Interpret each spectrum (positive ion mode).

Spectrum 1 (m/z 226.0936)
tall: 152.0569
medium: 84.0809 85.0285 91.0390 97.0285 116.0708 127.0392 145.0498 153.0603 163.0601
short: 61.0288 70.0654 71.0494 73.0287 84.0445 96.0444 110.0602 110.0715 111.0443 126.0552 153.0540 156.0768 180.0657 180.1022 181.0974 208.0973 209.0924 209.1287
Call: [M+H]+ of C8H11N5O3; best candidate, uncertain: Acyclovir, Nc1nc(O)c2ncn(COCCO)c2n1. Another ion of the same compound would help confirm this. Estimated probability 0.51. It comes off at 0.4 min.
Assigned peaks: 61.0288: C2H5O2+ (loss of C6H7N5O); 70.0654: C4H8N+ (loss of C4H4N4O3); 84.0809: C5H10N+ (loss of C3H2N4O3); 85.0285: C4H5O2+ (loss of C4H7N5O); 91.0390: C3H7O3+ (loss of C5H5N5); 96.0444: C5H6NO+ (loss of C3H6N4O2); 97.0285: C5H5O2+ (loss of C3H7N5O); 110.0602: C6H8NO+ (loss of C2H4N4O2); 116.0708: C5H10NO2+ (loss of C3H2N4O); 152.0569: C5H6N5O+ (loss of C3H6O2)

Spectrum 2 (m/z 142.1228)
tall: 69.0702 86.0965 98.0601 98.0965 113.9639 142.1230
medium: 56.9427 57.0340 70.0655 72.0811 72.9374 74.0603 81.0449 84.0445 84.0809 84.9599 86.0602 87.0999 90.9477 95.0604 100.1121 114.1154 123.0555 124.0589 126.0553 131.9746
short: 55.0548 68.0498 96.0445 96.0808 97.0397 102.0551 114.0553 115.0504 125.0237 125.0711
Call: C8H16NO+; most likely C8H15NO as [M+H]+. No structure assigned. Estimated probability 0.74. It comes off at 0.3 min.
Assigned peaks: 57.0340: C3H5O+ (loss of C5H11N); 68.0498: C4H6N+ (loss of C4H10O); 69.0702: C5H9+ (loss of C3H7NO); 70.0655: C4H8N+ (loss of C4H8O); 72.0811: C4H10N+ (loss of C4H6O); 74.0603: C3H8NO+ (loss of C5H8); 84.0445: C4H6NO+ (loss of C4H10); 84.0809: C5H10N+ (loss of C3H6O); 86.0602: C4H8NO+ (loss of C4H8); 86.0965: C5H12N+ (loss of C3H4O); 98.0601: C5H8NO+ (loss of C3H8); 98.0965: C6H12N+ (loss of C2H4O); 100.1121: C6H14N+ (loss of C2H2O); 142.1230: C8H16NO+ (precursor)

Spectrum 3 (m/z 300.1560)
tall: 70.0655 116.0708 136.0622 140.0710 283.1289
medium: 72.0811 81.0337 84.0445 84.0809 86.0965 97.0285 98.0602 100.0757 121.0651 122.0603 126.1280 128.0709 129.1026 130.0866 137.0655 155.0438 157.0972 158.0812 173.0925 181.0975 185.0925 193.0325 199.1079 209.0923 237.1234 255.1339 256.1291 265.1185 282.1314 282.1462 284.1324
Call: C13H22N3O5+; most likely C13H21N3O5 as [M+H]+. No structure assigned. Estimated probability 0.79. It comes off at 0.4 min.
Assigned peaks: 70.0655: C4H8N+; 72.0811: C4H10N+; 81.0337: C5H5O+; 84.0445: C4H6NO+; 84.0809: C5H10N+; 86.0965: C5H12N+; 97.0285: C5H5O2+; 98.0602: C5H8NO+; 100.0757: C5H10NO+; 116.0708: C5H10NO2+ (loss of C8H12N2O3); 121.0651: C8H9O+ (loss of C5H13N3O4); 122.0603: C7H8NO+ (loss of C6H14N2O4); 126.1280: C8H16N+ (loss of C5H6N2O5); 128.0709: C6H10NO2+ (loss of C7H12N2O3); 129.1026: C6H13N2O+ (loss of C7H9NO4); 130.0866: C6H12NO2+ (loss of C7H10N2O3); 140.0710: C7H10NO2+ (loss of C6H12N2O3); 157.0972: C7H13N2O2+ (loss of C6H9NO3); 158.0812: C7H12NO3+ (loss of C6H10N2O2); 173.0925: C7H13N2O3+ (loss of C6H9NO2); 181.0975: C9H13N2O2+ (loss of C4H9NO3); 185.0925: C8H13N2O3+ (loss of C5H9NO2); 199.1079: C9H15N2O3+ (loss of C4H7NO2); 209.0923: C10H13N2O3+ (loss of C3H9NO2); 237.1234: C12H17N2O3+ (loss of CH5NO2); 255.1339: C12H19N2O4+ (loss of CH3NO); 256.1291: C11H18N3O4+ (loss of C2H4O); 265.1185: C13H17N2O4+ (loss of H2O + NH3); 282.1462: C13H20N3O4+ (loss of H2O); 283.1289: C13H19N2O5+ (loss of NH3)

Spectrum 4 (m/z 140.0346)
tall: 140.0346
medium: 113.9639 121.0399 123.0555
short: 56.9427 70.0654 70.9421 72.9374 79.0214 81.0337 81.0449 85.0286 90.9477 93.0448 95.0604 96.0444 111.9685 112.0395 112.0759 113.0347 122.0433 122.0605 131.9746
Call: Ion formula probably C6H6NO3+. Possibly formed in the source. It comes off at 0.4 min.

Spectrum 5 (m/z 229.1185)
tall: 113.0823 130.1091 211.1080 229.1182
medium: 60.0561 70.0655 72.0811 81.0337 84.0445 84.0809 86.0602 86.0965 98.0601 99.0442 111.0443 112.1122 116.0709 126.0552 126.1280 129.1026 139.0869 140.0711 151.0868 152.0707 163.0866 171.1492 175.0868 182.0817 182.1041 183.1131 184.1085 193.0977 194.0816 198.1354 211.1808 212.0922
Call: C10H17N2O4+; most likely C10H16N2O4 as [M+H]+. No structure assigned. Estimated probability 0.78. It comes off at 0.4 min.
Assigned peaks: 70.0655: C4H8N+ (loss of C6H9NO4); 72.0811: C4H10N+ (loss of C6H7NO4); 81.0337: C5H5O+ (loss of C5H12N2O3); 84.0445: C4H6NO+ (loss of C6H11NO3); 84.0809: C5H10N+ (loss of C5H7NO4); 86.0602: C4H8NO+ (loss of C6H9NO3); 86.0965: C5H12N+ (loss of C5H5NO4); 98.0601: C5H8NO+ (loss of C5H9NO3); 99.0442: C5H7O2+ (loss of C5H10N2O2); 111.0443: C6H7O2+ (loss of C4H10N2O2); 112.1122: C7H14N+ (loss of C3H3NO4); 116.0709: C5H10NO2+ (loss of C5H7NO2); 126.0552: C6H8NO2+ (loss of C4H9NO2); 126.1280: C8H16N+ (loss of C2HNO4); 129.1026: C6H13N2O+ (loss of C4H4O3); 139.0869: C7H11N2O+ (loss of C3H6O3); 140.0711: C7H10NO2+ (loss of C3H7NO2); 151.0868: C8H11N2O+ (loss of C2H6O3); 152.0707: C8H10NO2+ (loss of C2H7NO2); 163.0866: C9H11N2O+ (loss of CH6O3); 175.0868: C10H11N2O+ (loss of 3 H2O); 182.0817: C9H12NO3+ (loss of CH5NO); 183.1131: C9H15N2O2+ (loss of CH2O2); 193.0977: C10H13N2O2+ (loss of 2 H2O); 194.0816: C10H12NO3+ (loss of H2O + NH3); 211.1080: C10H15N2O3+ (loss of H2O); 212.0922: C10H14NO4+ (loss of NH3); 229.1182: C10H17N2O4+ (precursor)

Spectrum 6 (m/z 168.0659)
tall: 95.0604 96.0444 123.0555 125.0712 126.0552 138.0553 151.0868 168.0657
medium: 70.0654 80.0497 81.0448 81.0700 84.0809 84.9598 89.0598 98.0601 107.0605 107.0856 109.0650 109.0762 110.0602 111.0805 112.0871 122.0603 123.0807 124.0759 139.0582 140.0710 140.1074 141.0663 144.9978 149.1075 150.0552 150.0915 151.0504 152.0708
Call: C8H10NO3+; most likely C8H9NO3 as [M+H]+. No structure assigned. It comes off at 0.4 min.

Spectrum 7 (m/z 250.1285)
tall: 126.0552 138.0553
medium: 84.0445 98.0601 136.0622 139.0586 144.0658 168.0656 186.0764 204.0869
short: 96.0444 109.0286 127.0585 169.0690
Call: [M+H]+ of C10H19NO6; best candidate, uncertain: CCOC1OC(CO)C(O)C(O)C1NC(C)=O. Likely class: Organooxygen compounds. Estimated probability 0.66. It comes off at 0.4 min.
Assigned peaks: 84.0445: C4H6NO+ (loss of C6H14O5); 98.0601: C5H8NO+ (loss of C5H12O5); 126.0552: C6H8NO2+ (loss of C4H12O4); 138.0553: C7H8NO2+ (loss of C3H12O4); 144.0658: C6H10NO3+ (loss of C4H10O3); 168.0656: C8H10NO3+ (loss of C2H10O3); 186.0764: C8H12NO4+ (loss of C2H8O2); 204.0869: C8H14NO5+ (loss of C2H6O)
Chance of each structure for C10H19NO6 [M+H]+: CCOC1OC(CO)C(O)C(O)C1NC(C)=O: 0.66; none of these: 0.34

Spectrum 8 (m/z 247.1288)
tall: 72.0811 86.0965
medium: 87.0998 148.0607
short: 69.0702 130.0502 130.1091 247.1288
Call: [M+H]+ of C10H18N2O5; probably Val-Glu, CC(C)C(N)C(=O)NC(CCC(=O)O)C(=O)O or a near isomer. Likely class: Carboxylic acids and derivatives. Estimated probability 0.71. It comes off at 0.4 min.
Assigned peaks: 69.0702: C5H9+ (loss of C5H10N2O5); 72.0811: C4H10N+ (loss of C6H9NO5); 86.0965: C5H12N+ (loss of C5H7NO5); 148.0607: C5H10NO4+ (loss of C5H9NO); 247.1288: C10H19N2O5+ (precursor)
Chance of each structure for C10H18N2O5 [M+H]+: Val-Glu, CC(C)C(N)C(=O)NC(CCC(=O)O)C(=O)O: 0.71; none of these: 0.29

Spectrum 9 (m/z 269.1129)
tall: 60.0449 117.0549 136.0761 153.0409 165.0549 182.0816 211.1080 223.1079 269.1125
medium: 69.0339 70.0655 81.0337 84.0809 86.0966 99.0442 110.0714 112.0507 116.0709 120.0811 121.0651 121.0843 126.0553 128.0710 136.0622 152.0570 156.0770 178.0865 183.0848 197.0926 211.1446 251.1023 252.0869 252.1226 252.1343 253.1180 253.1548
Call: The ion is C12H17N2O5+. Likely class: Carboxylic acids and derivatives. Estimated probability 0.90. It comes off at 0.4 min.
Assigned peaks: 60.0449: C2H6NO+; 69.0339: C4H5O+; 70.0655: C4H8N+ (loss of C8H9NO5); 81.0337: C5H5O+ (loss of C7H12N2O4); 84.0809: C5H10N+ (loss of C7H7NO5); 86.0966: C5H12N+ (loss of C7H5NO5); 99.0442: C5H7O2+ (loss of C7H10N2O3); 116.0709: C5H10NO2+ (loss of C7H7NO3); 117.0549: C5H9O3+ (loss of C7H8N2O2); 120.0811: C8H10N+ (loss of C4H7NO5); 121.0651: C8H9O+ (loss of C4H8N2O4); 126.0553: C6H8NO2+ (loss of C6H9NO3); 128.0710: C6H10NO2+ (loss of C6H7NO3); 136.0761: C8H10NO+ (loss of C4H7NO4); 165.0549: C9H9O3+ (loss of C3H8N2O2); 178.0865: C10H12NO2+ (loss of C2H5NO3); 182.0816: C9H12NO3+ (loss of C3H5NO2); 197.0926: C9H13N2O3+ (loss of C3H4O2); 211.1080: C10H15N2O3+ (loss of C2H2O2); 223.1079: C11H15N2O3+ (loss of CH2O2); 251.1023: C12H15N2O4+ (loss of H2O); 252.0869: C12H14NO5+ (loss of NH3); 269.1125: C12H17N2O5+ (precursor)

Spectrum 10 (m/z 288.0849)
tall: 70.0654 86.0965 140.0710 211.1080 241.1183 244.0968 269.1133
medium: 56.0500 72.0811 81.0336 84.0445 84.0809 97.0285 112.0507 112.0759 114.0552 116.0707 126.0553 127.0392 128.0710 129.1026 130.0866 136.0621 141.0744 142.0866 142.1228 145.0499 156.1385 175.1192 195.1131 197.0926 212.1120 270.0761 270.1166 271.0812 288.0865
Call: Ion formula probably C13H15NNaO5+. Another ion of the same compound would help confirm this. It comes off at 0.4 min.

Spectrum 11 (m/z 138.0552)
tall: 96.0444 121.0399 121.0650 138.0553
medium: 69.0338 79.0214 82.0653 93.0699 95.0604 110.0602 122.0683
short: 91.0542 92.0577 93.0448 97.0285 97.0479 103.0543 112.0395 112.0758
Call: Ion formula probably C7H8NO2+. It comes off at 0.4 min.

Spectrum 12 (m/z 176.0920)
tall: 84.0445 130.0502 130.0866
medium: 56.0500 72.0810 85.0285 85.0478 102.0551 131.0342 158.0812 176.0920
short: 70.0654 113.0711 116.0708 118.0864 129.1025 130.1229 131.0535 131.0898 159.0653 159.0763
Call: [M+H]+ of C7H13NO4, probably Poly(gamma-ethyl L-glutamate), CCOC(=O)CCC(N)C(=O)O. Likely class: Carboxylic acids and derivatives. Estimated probability 0.76. It comes off at 0.3 min.
Assigned peaks: 56.0500: C3H6N+ (loss of C4H8O4); 70.0654: C4H8N+ (loss of C3H6O4); 72.0810: C4H10N+ (loss of C3H4O4); 84.0445: C4H6NO+ (loss of C3H8O3); 85.0285: C4H5O2+ (loss of C3H9NO2); 102.0551: C4H8NO2+ (*CCC(N)C(=O)O); 130.0502: C5H8NO3+ (loss of C2H6O); 130.0866: C6H12NO2+ (loss of CH2O2); 131.0342: C5H7O4+ (loss of C2H7N); 158.0812: C7H12NO3+ (loss of H2O); 176.0920: C7H14NO4+ (precursor)
Chance of each structure for C7H13NO4 [M+H]+: Poly(gamma-ethyl L-glutamate), CCOC(=O)CCC(N)C(=O)O: 0.76; none of these: 0.24

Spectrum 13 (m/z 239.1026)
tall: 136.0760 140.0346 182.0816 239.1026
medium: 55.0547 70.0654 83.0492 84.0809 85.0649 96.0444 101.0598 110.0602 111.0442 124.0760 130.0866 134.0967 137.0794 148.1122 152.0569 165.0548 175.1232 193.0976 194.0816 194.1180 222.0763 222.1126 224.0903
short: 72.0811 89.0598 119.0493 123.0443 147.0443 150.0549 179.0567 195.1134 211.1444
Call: Tentatively Gly-Tyr, NCC(=O)NC(Cc1ccc(O)cc1)C(=O)O or a related isomer (C11H14N2O4, [M+H]+). Likely class: Carboxylic acids and derivatives. Estimated probability 0.64. It comes off at 0.4 min.
Assigned peaks: 55.0547: C4H7+ (loss of C7H8N2O4); 70.0654: C4H8N+ (loss of C7H7NO4); 83.0492: C5H7O+ (loss of C6H8N2O3); 84.0809: C5H10N+ (loss of C6H5NO4); 85.0649: C5H9O+ (loss of C6H6N2O3); 96.0444: C5H6NO+ (loss of C6H9NO3); 101.0598: C5H9O2+ (loss of C6H6N2O2); 110.0602: C6H8NO+ (loss of C5H7NO3); 111.0442: C6H7O2+ (loss of C5H8N2O2); 119.0493: C8H7O+ (loss of C3H8N2O3); 123.0443: C7H7O2+ (loss of C4H8N2O2); 124.0760: C7H10NO+ (loss of C4H5NO3); 130.0866: C6H12NO2+ (loss of C5H3NO2); 134.0967: C9H12N+ (loss of C2H3NO4); 136.0760: C8H10NO+ (loss of C3H5NO3); 140.0346: C6H6NO3+ (loss of C5H9NO); 147.0443: C9H7O2+ (loss of C2H8N2O2); 148.1122: C10H14N+ (loss of CHNO4); 165.0548: C9H9O3+ (loss of C2H6N2O); 182.0816: C9H12NO3+ (loss of C2H3NO); 193.0976: C10H13N2O2+ (loss of CH2O2); 194.0816: C10H12NO3+ (loss of CH3NO); 195.1134: C10H15N2O2+ (loss of CO2); 222.0763: C11H12NO4+ (loss of NH3); 239.1026: C11H15N2O4+ (precursor)
Chance of each structure for C11H14N2O4 [M+H]+: Gly-Tyr, NCC(=O)NC(Cc1ccc(O)cc1)C(=O)O: 0.64; none of these: 0.36

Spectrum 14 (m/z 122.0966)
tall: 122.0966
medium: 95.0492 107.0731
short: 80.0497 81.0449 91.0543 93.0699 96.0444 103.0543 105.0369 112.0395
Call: C8H12N+; most likely C8H11N as [M+H]+. No structure assigned. It comes off at 0.3 min.

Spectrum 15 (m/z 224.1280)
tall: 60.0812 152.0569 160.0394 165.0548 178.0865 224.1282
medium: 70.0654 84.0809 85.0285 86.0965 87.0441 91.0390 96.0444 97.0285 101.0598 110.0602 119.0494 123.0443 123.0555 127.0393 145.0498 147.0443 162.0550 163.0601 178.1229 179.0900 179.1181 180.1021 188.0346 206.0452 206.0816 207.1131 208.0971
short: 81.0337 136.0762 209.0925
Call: Precursor loses CH2O2 to 178.1229, C2H6O to 178.0865, C3H9N to 165.0548. By mass alone: 136.0762 C8H10NO+, 127.0393 C6H7O3+, 123.0443 C7H7O2+, 110.0602 C6H8NO+, 101.0598 C5H9O2+, 97.0285 C5H5O2+, 96.0444 C5H6NO+, 91.0390 C3H7O3+, 87.0441 C4H7O2+, 86.0965 C5H12N+, 85.0285 C4H5O2+, 84.0809 C5H10N+, 81.0337 C5H5O+, 70.0654 C4H8N+, 60.0812 C3H10N+. Possible markers: 85.0285 (the acylcarnitine marker). It comes off at 0.4 min.
